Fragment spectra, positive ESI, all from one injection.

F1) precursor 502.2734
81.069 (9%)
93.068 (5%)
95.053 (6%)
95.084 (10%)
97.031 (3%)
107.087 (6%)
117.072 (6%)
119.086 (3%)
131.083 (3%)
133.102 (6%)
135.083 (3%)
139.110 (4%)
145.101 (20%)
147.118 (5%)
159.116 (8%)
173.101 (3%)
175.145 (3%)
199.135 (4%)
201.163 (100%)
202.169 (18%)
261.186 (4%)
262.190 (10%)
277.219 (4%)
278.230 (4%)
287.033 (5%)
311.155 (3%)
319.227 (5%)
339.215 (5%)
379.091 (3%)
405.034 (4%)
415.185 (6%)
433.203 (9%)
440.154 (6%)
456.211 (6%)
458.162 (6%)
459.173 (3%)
Ion formula probably C25H41O10+. What was isolated is the M+1 isotope of that ion. tR 5.6 min.

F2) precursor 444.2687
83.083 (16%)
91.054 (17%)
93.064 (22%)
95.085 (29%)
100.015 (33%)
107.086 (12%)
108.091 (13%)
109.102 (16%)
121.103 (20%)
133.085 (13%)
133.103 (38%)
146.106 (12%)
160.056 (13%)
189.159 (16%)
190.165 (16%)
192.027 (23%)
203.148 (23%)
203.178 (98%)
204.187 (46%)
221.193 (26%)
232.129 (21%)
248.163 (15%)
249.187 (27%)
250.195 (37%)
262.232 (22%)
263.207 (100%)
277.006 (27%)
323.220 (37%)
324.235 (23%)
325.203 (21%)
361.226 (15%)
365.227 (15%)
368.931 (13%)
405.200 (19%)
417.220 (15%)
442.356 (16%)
Small ions: 109.102 C8H13+, 107.086 C8H11+, 95.085 C7H11+, 91.054 C7H7+. Possible markers: 91.054 (benzyl or tropylium). Formula: undetermined. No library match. tR 5.8 min.

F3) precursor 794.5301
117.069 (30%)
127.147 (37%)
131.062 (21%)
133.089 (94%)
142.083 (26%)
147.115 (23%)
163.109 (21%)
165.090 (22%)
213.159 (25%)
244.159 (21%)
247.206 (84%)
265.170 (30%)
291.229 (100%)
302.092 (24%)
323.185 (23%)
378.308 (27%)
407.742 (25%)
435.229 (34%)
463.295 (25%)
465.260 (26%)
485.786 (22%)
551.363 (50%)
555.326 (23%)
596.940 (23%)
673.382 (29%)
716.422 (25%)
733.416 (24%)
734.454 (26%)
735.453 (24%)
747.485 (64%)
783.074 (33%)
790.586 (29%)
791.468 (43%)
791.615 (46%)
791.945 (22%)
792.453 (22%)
Precursor loses C3H9N to 735.453. Small ions: 127.147 C9H19+, 117.069 C9H9+. Formula: undetermined. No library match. tR 6.7 min.

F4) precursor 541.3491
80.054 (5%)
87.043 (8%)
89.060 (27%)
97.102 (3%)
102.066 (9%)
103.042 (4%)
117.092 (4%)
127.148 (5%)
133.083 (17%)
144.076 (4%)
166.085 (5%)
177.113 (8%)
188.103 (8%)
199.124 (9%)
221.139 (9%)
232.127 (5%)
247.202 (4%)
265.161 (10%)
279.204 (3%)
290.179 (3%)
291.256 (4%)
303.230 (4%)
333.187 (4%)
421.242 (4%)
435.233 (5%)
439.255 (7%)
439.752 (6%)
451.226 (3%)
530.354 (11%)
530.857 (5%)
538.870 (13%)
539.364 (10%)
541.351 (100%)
Small ions: 127.148 C9H19+, 117.092 C6H13O2+, 89.060 C4H9O2+, 87.043 C4H7O2+. Possible markers: 89.060 (polyethylene glycol unit). Formula: undetermined. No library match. tR 6.7 min.

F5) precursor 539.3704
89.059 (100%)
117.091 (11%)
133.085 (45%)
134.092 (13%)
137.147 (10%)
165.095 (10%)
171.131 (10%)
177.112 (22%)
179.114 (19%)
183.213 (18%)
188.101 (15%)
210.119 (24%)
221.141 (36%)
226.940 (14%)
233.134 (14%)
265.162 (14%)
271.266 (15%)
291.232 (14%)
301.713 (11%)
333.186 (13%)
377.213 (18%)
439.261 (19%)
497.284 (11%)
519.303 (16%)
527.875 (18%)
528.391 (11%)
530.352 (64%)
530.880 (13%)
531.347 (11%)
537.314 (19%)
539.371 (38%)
Small ions: 117.091 C6H13O2+, 89.059 C4H9O2+. Possible markers: 89.059 (polyethylene glycol unit). Formula: undetermined. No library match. tR 6.7 min.

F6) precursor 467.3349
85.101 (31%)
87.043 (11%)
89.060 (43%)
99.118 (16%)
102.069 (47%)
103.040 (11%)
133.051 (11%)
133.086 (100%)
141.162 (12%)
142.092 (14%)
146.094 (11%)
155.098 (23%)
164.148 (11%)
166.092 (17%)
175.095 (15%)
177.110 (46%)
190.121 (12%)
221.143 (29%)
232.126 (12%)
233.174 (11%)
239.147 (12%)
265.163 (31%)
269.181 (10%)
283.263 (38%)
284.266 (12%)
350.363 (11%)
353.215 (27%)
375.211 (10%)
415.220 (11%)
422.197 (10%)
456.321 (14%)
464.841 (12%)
Ion formula probably C27H47O6+. A better scan would help confirm this. tR 7.4 min.

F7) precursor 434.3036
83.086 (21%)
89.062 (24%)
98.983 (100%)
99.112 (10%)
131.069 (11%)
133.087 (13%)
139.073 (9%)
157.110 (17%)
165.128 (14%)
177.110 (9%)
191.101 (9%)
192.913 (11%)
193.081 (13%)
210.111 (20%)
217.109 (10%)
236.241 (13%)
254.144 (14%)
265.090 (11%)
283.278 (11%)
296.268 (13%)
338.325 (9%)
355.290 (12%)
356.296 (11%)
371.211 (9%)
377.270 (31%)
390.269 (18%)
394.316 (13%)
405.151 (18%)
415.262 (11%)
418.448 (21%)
Small ions: 165.128 C11H17O+, 83.086 C6H11+. Formula: undetermined. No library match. tR 7.4 min.

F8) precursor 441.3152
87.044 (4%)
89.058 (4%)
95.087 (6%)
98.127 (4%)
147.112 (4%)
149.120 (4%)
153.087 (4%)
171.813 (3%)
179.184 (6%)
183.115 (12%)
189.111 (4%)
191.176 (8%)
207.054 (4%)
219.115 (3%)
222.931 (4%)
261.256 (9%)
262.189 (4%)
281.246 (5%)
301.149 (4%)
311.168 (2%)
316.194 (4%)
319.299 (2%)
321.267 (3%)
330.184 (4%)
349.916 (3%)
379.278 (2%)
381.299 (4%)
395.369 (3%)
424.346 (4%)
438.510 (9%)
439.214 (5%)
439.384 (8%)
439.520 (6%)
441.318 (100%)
Small ions: 147.112 C6H15N2O2+, 87.044 C4H7O2+. Formula: undetermined. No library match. tR 7.6 min.

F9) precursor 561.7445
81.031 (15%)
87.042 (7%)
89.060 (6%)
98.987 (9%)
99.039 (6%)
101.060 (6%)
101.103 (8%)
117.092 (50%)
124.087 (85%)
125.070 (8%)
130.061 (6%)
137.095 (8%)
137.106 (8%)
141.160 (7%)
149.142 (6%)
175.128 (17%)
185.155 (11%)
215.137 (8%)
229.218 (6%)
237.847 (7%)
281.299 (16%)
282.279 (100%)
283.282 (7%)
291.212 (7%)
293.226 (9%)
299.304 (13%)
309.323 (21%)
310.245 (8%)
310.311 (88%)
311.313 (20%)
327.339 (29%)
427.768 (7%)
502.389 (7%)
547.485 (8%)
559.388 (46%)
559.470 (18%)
Small ions: 101.060 C5H9O2+, 89.060 C4H9O2+. Formula: undetermined. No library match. tR 8.9 min.

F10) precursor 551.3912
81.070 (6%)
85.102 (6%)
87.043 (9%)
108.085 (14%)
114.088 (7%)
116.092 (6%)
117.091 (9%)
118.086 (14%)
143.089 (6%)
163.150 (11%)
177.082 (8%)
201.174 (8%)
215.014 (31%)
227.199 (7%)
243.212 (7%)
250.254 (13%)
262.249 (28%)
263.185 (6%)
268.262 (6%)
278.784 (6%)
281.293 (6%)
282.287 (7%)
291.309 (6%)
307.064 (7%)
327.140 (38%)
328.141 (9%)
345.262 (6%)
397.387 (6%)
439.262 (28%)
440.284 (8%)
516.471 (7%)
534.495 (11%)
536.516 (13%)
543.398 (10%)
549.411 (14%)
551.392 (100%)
Ion formula probably C30H56NaO7+. A better scan would help confirm this. tR 9.2 min.

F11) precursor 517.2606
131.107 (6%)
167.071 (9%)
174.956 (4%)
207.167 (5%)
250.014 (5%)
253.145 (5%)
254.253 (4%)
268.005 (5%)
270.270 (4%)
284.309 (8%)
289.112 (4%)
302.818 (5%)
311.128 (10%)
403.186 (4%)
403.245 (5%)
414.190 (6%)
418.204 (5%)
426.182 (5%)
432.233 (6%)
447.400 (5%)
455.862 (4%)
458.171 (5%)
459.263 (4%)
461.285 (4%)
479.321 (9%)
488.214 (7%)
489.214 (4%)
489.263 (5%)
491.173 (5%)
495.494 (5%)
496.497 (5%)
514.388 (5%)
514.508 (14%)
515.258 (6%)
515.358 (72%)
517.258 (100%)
Small ions: 131.107 C7H15O2+. Formula: undetermined. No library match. tR 9.4 min.

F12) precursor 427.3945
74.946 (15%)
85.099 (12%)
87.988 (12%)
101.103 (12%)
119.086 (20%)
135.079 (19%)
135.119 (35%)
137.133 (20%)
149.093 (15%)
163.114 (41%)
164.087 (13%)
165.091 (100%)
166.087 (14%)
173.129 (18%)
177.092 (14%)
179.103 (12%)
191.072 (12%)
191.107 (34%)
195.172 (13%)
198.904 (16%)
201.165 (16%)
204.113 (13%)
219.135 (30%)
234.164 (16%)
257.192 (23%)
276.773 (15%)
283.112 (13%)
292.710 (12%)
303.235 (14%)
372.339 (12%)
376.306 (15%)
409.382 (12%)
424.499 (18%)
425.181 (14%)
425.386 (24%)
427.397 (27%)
Precursor loses H2O to 409.382. Small ions: 165.091 C10H13O2+, 119.086 C9H11+. Formula: undetermined. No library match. tR 9.8 min.

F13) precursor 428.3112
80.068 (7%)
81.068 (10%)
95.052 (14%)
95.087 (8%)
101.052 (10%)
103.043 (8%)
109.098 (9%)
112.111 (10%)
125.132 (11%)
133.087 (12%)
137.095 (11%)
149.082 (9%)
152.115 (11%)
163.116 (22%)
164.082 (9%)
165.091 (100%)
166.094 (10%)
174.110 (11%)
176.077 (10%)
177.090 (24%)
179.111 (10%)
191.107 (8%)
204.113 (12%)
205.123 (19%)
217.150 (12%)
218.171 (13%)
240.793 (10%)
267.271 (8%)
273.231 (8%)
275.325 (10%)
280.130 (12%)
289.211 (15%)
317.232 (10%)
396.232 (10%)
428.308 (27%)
Small ions: 125.132 C9H17+, 112.111 C7H14N+. Formula: undetermined. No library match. tR 9.8 min.

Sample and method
Organism or sample type: Homo sapiens
Mass spectrometer: maXis impact HD
This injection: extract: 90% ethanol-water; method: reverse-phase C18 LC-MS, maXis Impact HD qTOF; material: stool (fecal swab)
Data set: American Gut Phase 1 - Metabolomics
Keywords: human, stool, fecal, metabolome
Accession: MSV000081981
